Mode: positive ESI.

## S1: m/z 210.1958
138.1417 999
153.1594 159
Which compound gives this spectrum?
The ion is C12H24N3+. A better scan would help confirm this. RT = 2220 s

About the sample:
Organism: Homo sapiens
Mass spectrometer: LTQ Orbitrap Velos
Preparation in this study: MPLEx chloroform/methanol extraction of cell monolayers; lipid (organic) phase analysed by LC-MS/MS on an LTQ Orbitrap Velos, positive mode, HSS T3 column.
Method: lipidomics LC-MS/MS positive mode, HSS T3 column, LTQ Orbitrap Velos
Treatment: icMERS-CoV infection
Time: 36 h
Material: primary human airway epithelial cells
Data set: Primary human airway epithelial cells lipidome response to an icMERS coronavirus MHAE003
